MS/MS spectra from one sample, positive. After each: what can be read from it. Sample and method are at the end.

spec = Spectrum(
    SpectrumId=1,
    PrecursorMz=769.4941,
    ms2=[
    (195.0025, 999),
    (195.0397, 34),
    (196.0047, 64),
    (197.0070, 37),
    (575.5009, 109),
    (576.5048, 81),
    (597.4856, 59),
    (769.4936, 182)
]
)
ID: Tentative composition C40H75NaO10P+. tR 8.9 min.
Peaks:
769.4936: C40H75NaO10P+ (precursor)
195.0025: C3H9NaO6P+

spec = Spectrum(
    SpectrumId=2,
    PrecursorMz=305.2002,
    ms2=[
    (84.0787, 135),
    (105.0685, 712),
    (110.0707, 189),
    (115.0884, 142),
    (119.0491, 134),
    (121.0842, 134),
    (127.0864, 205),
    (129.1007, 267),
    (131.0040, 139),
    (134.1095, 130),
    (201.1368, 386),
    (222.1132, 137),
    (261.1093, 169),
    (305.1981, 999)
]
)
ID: By mass alone: 121.0842 C5H13O3+, 115.0884 C5H11N2O+. tR 4.8 min.

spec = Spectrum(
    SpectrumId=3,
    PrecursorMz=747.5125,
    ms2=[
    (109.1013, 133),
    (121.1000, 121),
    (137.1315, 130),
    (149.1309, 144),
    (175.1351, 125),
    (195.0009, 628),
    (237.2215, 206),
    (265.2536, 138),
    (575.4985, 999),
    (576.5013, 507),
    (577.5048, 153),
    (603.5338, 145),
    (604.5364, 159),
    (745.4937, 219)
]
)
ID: Tentative composition C40H76O10P+. tR 10.0 min.
Peaks:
265.2536: C18H33O+
237.2215: C16H29O+
175.1351: C9H19O3+
149.1309: C11H17+
137.1315: C10H17+
121.1000: C9H13+
109.1013: C8H13+

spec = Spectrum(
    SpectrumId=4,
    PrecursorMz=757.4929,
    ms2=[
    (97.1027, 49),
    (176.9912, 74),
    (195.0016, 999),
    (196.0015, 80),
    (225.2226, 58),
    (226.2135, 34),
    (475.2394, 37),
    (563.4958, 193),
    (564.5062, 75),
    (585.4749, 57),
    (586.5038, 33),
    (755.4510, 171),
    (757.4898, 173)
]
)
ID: Tentative composition C39H75NaO10P+. tR 13.0 min.
Peaks:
225.2226: C15H29O+
176.9912: C3H7NaO5P+
97.1027: C7H13+

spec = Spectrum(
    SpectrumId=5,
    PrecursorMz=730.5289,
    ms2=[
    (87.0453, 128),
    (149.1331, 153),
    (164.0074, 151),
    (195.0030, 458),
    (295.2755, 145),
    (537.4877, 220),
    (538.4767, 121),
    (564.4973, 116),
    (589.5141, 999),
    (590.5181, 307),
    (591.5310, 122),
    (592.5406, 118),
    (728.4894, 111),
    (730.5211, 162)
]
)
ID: Tentative composition C40H77NO8P+. tR 10.0 min.
Peaks:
537.4877: C34H65O4+
149.1331: C11H17+
87.0453: C4H7O2+

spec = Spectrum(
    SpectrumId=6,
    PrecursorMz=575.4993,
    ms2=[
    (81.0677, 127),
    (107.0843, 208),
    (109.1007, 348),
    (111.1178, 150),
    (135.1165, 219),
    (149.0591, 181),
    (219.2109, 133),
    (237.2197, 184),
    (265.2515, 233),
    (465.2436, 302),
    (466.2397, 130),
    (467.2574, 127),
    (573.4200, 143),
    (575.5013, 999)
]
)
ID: By mass alone: 111.1178 C8H15+. tR 9.1 min.

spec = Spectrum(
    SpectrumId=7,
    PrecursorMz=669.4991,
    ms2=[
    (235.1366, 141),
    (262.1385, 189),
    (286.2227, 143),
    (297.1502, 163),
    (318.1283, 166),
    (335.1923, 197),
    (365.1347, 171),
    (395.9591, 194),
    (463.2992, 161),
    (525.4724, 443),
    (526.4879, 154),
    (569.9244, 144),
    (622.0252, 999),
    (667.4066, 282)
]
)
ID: Not annotated. tR 9.4 min.

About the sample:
Source given for the study: environmental samples
Acquired on: maXis
Study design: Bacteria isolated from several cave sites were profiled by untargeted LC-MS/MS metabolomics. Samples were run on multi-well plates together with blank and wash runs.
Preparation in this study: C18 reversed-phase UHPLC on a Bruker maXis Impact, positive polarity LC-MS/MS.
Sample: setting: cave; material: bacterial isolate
Study: Cave Bacteria Metabolic Profiling
